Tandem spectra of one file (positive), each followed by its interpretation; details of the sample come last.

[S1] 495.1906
mz 74.097 abund 8 "C4H12N+"
mz 98.069 abund 7
mz 108.081 abund 7 "C7H10N+"
mz 136.076 abund 17 "C8H10NO+"
mz 148.075 abund 7 "C9H10NO+"
mz 152.071 abund 20 "C8H10NO2+"
mz 166.086 abund 17 "C9H12NO2+"
mz 184.979 abund 5
mz 186.983 abund 7
mz 224.250 abund 7
mz 229.110 abund 7
mz 229.134 abund 67 "C14H17N2O+"
mz 257.128 abund 10
mz 271.143 abund 36
mz 289.154 abund 100 "C16H21N2O3+"
mz 299.140 abund 12
mz 317.149 abund 12
Best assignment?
[M+H]+ of C22H30N4O7S; a weak lead is Olgotrelvir, CC(C)CC(NC(=O)c1cc2ccccc2[nH]1)C(=O)NC(CC1CCNC1=O)C(O)S(=O)(=O)O or something close to it. (p = 0.57). RT = 6.6 min

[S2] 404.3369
mz 54.929 abund 6
mz 57.071 abund 6 "C4H9+"
mz 58.066 abund 37 "C3H8N+"
mz 74.097 abund 100 "C4H12N+"
mz 76.076 abund 42 "C3H10NO+"
mz 125.097 abund 6 "C8H13O+"
mz 190.770 abund 5
mz 224.238 abund 9 "C15H30N+"
mz 280.130 abund 6
mz 319.828 abund 6
mz 332.258 abund 7
mz 368.283 abund 9
Best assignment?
Tentative composition C22H46NO5+. (p = 0.71). RT = 6.8 min

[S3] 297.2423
mz 69.070 abund 59 "C5H9+"
mz 71.050 abund 44 "C4H7O+"
mz 81.070 abund 94 "C6H9+"
mz 93.071 abund 62 "C7H9+"
mz 95.086 abund 100 "C7H11+"
mz 105.070 abund 43 "C8H9+"
mz 107.086 abund 73 "C8H11+"
mz 109.102 abund 84 "C8H13+"
mz 119.086 abund 39 "C9H11+"
mz 121.102 abund 89 "C9H13+"
mz 123.117 abund 48 "C9H15+"
mz 125.097 abund 42 "C8H13O+"
mz 133.101 abund 36 "C10H13+"
mz 135.117 abund 77 "C10H15+"
mz 161.132 abund 37 "C12H17+"
mz 175.148 abund 55
mz 266.998 abund 43
mz 283.030 abund 100
Identity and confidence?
Ion C18H33O3+, likely [M+H]+ of C18H32O3; structure open. (p = 0.92). RT = 6.4 min

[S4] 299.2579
mz 69.070 abund 39 "C5H9+"
mz 81.070 abund 86 "C6H9+"
mz 83.086 abund 24 "C6H11+"
mz 93.070 abund 27 "C7H9+"
mz 95.086 abund 100 "C7H11+"
mz 107.086 abund 40 "C8H11+"
mz 109.101 abund 60 "C8H13+"
mz 121.101 abund 60 "C9H13+"
mz 123.117 abund 37 "C9H15+"
mz 135.117 abund 48 "C10H15+"
mz 137.133 abund 41 "C10H17+"
mz 149.133 abund 56 "C11H17+"
mz 161.132 abund 21 "C12H17+"
mz 163.148 abund 62 "C12H19+"
mz 175.148 abund 31
mz 177.164 abund 22
mz 189.164 abund 43
mz 245.226 abund 66 "C18H29+ loss of 3 H2O"
Best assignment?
Ion C18H35O3+, likely [M+H]+ of C18H34O3; structure open. (p = 0.77). RT = 6.8 min.
Possible structures for C18H34O3 [M+H]+ (probability): FA 18:1+1O, CCCCCCCCC1OC1CCCCCCCC(=O)O, p=30%; 10-Oxooctadecanoic acid, CCCCCCCCC(=O)CCCCCCCCC(=O)O, p=5%; 12-Oxooctadecanoic acid, CCCCCCC(=O)CCCCCCCCCCC(=O)O, p=4%; not listed, p=61%

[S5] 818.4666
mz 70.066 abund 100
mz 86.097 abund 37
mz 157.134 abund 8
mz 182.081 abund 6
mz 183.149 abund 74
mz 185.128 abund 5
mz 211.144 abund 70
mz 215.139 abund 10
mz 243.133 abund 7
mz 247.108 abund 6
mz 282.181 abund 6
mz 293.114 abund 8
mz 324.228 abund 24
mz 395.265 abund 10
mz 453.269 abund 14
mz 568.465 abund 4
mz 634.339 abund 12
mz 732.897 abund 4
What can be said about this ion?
By mass alone: 157.134 C8H17N2O+, 86.097 C5H12N+, 70.066 C4H8N+. No formula scored well. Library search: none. RT = 6.4 min

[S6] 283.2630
mz 69.071 abund 17 "C5H9+"
mz 81.070 abund 32 "C6H9+"
mz 83.086 abund 13 "C6H11+"
mz 93.070 abund 8 "C7H9+"
mz 95.086 abund 37 "C7H11+"
mz 97.101 abund 11 "C7H13+"
mz 107.086 abund 11 "C8H11+"
mz 109.101 abund 27 "C8H13+"
mz 121.101 abund 13 "C9H13+"
mz 123.117 abund 19 "C9H15+"
mz 135.117 abund 9 "C10H15+"
mz 137.132 abund 16 "C10H17+"
mz 163.148 abund 9
mz 177.163 abund 10
mz 191.179 abund 12
mz 247.241 abund 7
mz 266.998 abund 12
mz 268.978 abund 100
Annotation?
Ion C18H35O2+, likely [M+H]+ of C18H34O2; structure open. (p = 0.77). RT = 6.7 min

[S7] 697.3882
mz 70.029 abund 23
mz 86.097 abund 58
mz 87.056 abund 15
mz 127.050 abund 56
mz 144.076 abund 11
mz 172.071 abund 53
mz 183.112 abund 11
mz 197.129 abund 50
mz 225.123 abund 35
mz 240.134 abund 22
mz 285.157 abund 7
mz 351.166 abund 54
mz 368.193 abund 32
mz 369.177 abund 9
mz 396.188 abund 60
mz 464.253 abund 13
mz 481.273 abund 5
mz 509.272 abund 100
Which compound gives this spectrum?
By mass alone: 127.050 C5H7N2O2+, 87.056 C3H7N2O+, 86.097 C5H12N+. No formula scored well. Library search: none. RT = 7.0 min

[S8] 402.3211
mz 53.919 abund 3
mz 57.070 abund 9 "C4H9+"
mz 58.958 abund 3
mz 74.061 abund 5 "C3H8NO+"
mz 74.097 abund 100 "C4H12N+"
mz 75.885 abund 3
mz 76.076 abund 4 "C3H10NO+"
mz 94.919 abund 3
mz 146.039 abund 3
mz 156.920 abund 3
mz 303.320 abund 5
mz 318.788 abund 3
mz 321.303 abund 3
What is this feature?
Tentative composition C22H44NO5+. (p = 0.78). RT = 6.6 min

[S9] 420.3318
mz 57.071 abund 14 "C4H9+"
mz 71.086 abund 9 "C5H11+"
mz 74.097 abund 100 "C4H12N+"
mz 85.102 abund 4 "C6H13+"
mz 123.924 abund 4
mz 149.023 abund 9
mz 164.014 abund 4
mz 186.122 abund 4
mz 213.782 abund 4
mz 219.024 abund 14
mz 220.236 abund 4
mz 380.904 abund 5
Which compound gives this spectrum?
Tentative composition C22H46NO6+. (p = 0.68). RT = 6.7 min

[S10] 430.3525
mz 57.071 abund 10 "C4H9+"
mz 74.097 abund 100 "C4H12N+"
mz 91.058 abund 4
mz 106.853 abund 4
mz 217.974 abund 8
mz 218.000 abund 13
Identity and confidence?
Tentative composition C24H48NO5+. (p = 0.56). RT = 7.2 min

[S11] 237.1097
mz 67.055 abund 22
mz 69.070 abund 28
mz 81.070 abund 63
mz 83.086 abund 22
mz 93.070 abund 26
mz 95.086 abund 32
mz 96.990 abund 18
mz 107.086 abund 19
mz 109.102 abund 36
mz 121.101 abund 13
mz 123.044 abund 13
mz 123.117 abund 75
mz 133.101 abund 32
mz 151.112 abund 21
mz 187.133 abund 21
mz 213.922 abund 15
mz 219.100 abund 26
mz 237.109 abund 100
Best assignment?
Precursor loses H2O to 219.100. By mass alone: 151.112 C10H15O+, 123.117 C9H15+, 121.101 C9H13+, 109.102 C8H13+, 107.086 C8H11+, 95.086 C7H11+, 93.070 C7H9+, 83.086 C6H11+, 81.070 C6H9+, 69.070 C5H9+, 67.055 C5H7+. Candidate ion formulas, none certain: C11H18NaO4+, score 0.26. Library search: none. RT = 6.9 min

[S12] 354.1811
mz 74.097 abund 5 "C4H12N+"
mz 219.935 abund 5
mz 251.117 abund 4
mz 252.127 abund 9
mz 253.133 abund 4
mz 266.107 abund 4
mz 267.149 abund 100 "C17H19N2O+ loss of C3H5NO2"
mz 268.156 abund 6
mz 269.164 abund 3
mz 280.120 abund 3
mz 294.160 abund 16 "C18H20N3O+ loss of C2H4O2"
mz 295.144 abund 64 "C18H19N2O2+ loss of C2H5NO"
mz 296.139 abund 9 "C17H18N3O2+ loss of C3H6O"
mz 309.159 abund 16
mz 311.162 abund 4
mz 312.170 abund 7
mz 337.152 abund 5
mz 354.180 abund 40 "precursor"
Which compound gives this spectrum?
Tentative composition C20H24N3O3+. (p = 0.67). RT = 7.0 min

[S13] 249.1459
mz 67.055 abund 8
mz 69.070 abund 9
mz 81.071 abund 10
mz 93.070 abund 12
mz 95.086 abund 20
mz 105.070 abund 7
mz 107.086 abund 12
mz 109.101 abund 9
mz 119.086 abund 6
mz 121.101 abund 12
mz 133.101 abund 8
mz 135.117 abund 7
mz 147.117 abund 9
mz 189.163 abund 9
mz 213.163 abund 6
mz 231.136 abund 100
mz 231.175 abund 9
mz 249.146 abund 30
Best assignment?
Precursor loses H2O to 231.136. By mass alone: 121.101 C9H13+, 109.101 C8H13+, 107.086 C8H11+, 95.086 C7H11+, 93.070 C7H9+, 81.071 C6H9+, 69.070 C5H9+, 67.055 C5H7+. Candidate ion formulas, none certain: C13H22NaO3+, score 0.26. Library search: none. RT = 7.2 min

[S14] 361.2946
mz 67.055 abund 14 "C5H7+"
mz 69.070 abund 16 "C5H9+"
mz 81.070 abund 51 "C6H9+"
mz 93.070 abund 19 "C7H9+"
mz 95.086 abund 44 "C7H11+"
mz 105.070 abund 15 "C8H9+"
mz 107.086 abund 24 "C8H11+"
mz 109.101 abund 38 "C8H13+"
mz 119.086 abund 14 "C9H11+"
mz 121.101 abund 18 "C9H13+"
mz 123.117 abund 18 "C9H15+"
mz 135.117 abund 15 "C10H15+"
mz 161.132 abund 16 "C12H17+"
mz 219.045 abund 20
mz 255.113 abund 41
mz 273.123 abund 100
mz 283.107 abund 41
mz 301.119 abund 33
Annotation?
Tentative composition C20H41O5+. The call may need more than this one scan. (p = 0.61). RT = 6.6 min

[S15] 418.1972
mz 57.071 abund 8 "C4H9+"
mz 74.097 abund 100 "C4H12N+"
mz 81.093 abund 4
mz 123.094 abund 4
mz 231.906 abund 4
mz 253.132 abund 4
mz 281.127 abund 7
mz 295.144 abund 30
mz 297.166 abund 4
mz 305.134 abund 4
mz 313.155 abund 21 "C18H21N2O3+"
mz 323.138 abund 40
mz 340.165 abund 15 "C16H24N2O6+•"
mz 341.150 abund 29 "C19H21N2O4+ loss of C2H7NO2"
mz 382.174 abund 4
mz 383.159 abund 5
mz 400.187 abund 74 "C21H26N3O5+ loss of H2O"
Annotation?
Tentative composition C21H28N3O6+. This ion alone may not settle the call. (p = 0.90). RT = 6.5 min

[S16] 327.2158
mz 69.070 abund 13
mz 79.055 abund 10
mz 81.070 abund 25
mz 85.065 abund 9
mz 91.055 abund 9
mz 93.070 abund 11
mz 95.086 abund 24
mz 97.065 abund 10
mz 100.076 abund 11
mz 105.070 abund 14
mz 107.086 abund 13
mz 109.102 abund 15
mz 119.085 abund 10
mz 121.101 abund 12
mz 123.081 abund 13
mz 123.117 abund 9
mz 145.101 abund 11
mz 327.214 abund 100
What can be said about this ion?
By mass alone: 145.101 C11H13+, 123.117 C9H15+, 123.081 C8H11O+, 121.101 C9H13+, 109.102 C8H13+, 107.086 C8H11+, 105.070 C8H9+, 100.076 C5H10NO+, 97.065 C6H9O+, 95.086 C7H11+, 93.070 C7H9+, 91.055 C7H7+, 85.065 C5H9O+, 81.070 C6H9+, 69.070 C5H9+. No formula scored well. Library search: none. RT = 7.0 min

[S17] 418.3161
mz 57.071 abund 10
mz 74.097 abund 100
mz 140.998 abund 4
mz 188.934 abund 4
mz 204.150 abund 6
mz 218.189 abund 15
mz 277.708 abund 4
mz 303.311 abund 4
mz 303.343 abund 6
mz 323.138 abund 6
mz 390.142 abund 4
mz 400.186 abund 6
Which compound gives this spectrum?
By mass alone: 74.097 C4H12N+. Candidate ion formulas, none certain: C22H44NO6+, score 0.27. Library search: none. RT = 6.6 min

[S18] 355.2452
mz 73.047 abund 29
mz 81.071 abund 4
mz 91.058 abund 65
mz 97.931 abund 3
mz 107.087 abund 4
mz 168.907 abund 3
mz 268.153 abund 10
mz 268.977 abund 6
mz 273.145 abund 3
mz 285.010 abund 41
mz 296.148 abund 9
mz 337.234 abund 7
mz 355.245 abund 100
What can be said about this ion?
Reads as siloxane background ion. (p = 0.95). RT = 7.1 min

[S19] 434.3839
mz 57.071 abund 12 "C4H9+"
mz 64.483 abund 5
mz 74.097 abund 100 "C4H12N+"
mz 95.086 abund 8 "C7H11+"
mz 103.318 abund 5
mz 110.840 abund 6
mz 166.378 abund 6
mz 205.734 abund 6
mz 218.450 abund 20
What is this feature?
Tentative composition C24H52NO5+. (p = 0.53). RT = 6.6 min

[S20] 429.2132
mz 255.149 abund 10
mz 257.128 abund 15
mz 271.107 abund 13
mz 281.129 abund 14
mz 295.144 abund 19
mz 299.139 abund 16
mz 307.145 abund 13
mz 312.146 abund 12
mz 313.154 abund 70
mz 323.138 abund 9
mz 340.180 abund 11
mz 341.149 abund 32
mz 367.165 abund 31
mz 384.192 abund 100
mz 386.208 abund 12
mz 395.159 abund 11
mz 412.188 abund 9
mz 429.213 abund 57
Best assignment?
Tentative composition C22H29N4O5+. RT = 6.5 min

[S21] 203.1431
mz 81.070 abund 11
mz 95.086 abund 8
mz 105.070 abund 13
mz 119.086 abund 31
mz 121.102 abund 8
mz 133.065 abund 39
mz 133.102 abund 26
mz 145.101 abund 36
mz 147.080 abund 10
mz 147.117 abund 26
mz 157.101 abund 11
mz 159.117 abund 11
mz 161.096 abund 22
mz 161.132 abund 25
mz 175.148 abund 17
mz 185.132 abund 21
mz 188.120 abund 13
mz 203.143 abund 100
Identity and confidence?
Precursor loses H2O to 185.132, CO to 175.148, C2H2O to 161.132, C3H6 to 161.096. By mass alone: 161.096 C11H13O+, 159.117 C12H15+, 147.117 C11H15+, 145.101 C11H13+, 133.102 C10H13+, 121.102 C9H13+, 119.086 C9H11+, 105.070 C8H9+, 95.086 C7H11+, 81.070 C6H9+. No formula scored well. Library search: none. RT = 6.5 min

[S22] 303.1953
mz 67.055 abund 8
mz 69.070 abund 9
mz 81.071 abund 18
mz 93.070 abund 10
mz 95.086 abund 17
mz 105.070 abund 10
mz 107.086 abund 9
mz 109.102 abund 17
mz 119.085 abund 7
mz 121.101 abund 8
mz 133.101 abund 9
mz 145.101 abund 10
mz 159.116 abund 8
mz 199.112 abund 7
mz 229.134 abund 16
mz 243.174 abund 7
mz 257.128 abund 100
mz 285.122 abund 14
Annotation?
The ion is C19H27O3+. Some main peaks are unassigned, so the spectrum may be mixed. RT = 7.1 min

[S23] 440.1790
mz 65.990 abund 5
mz 74.097 abund 16 "C4H12N+"
mz 86.097 abund 5 "C5H12N+"
mz 95.110 abund 4
mz 224.232 abund 6
mz 267.110 abund 10
mz 281.126 abund 12 "C15H16F3N2+"
mz 325.116 abund 66
mz 326.081 abund 4
mz 326.123 abund 100 "C19H16F2N2O+•"
mz 422.168 abund 9
Identity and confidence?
Ion C21H25F3N3O4+, likely [M+H]+ of C21H24F3N3O4; structure open. (p = 0.71). RT = 6.5 min.
Possible structures for C21H24F3N3O4 [M+H]+ (probability): Lascufloxacin, COc1c(N2CC(F)C(CNC3CC3)C2)c(F)cc2c(=O)c(C(=O)O)cn(CCF)c12, p=50%; not listed, p=50%

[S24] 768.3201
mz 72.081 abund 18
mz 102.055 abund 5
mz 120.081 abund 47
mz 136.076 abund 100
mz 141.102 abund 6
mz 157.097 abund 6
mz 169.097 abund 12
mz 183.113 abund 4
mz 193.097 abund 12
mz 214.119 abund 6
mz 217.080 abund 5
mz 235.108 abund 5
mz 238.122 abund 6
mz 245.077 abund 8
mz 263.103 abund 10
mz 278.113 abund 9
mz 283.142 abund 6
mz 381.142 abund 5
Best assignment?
By mass alone: 169.097 C8H13N2O2+, 157.097 C7H13N2O2+, 136.076 C8H10NO+, 120.081 C8H10N+, 72.081 C4H10N+. No formula scored well. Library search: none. RT = 6.8 min

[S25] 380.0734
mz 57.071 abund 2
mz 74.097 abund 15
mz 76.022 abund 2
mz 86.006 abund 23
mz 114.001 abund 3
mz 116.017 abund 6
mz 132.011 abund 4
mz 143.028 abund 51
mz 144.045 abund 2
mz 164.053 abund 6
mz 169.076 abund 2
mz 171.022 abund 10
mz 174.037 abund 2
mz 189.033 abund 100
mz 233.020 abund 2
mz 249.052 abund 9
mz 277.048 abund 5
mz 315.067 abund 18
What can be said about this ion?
Candidate ion formulas, none certain: C16H18N3O4S2+, score 0.85. The first would be C16H17N3O4S2 as [M+H]+. Assuming C16H18N3O4S2+: main product ions: 277.048 C13H13N2OS2+, 249.052 C12H13N2S2+, 189.033 C6H9N2O3S+, 171.022 C6H7N2O2S+, 164.053 C9H10NS+, 143.028 C5H7N2OS+, 116.017 C4H6NOS+, 86.006 C3H4NS+, 74.097 C4H12N+. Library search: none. RT = 7.0 min

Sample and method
Source: Phormidium molle SAG 26.99
MS platform: Q Exactive HF
Run details: extract: solid-phase extraction of supernatant; material: culture supernatant (SPE); method: C18 reverse phase, positive ESI, Q Exactive HF
Data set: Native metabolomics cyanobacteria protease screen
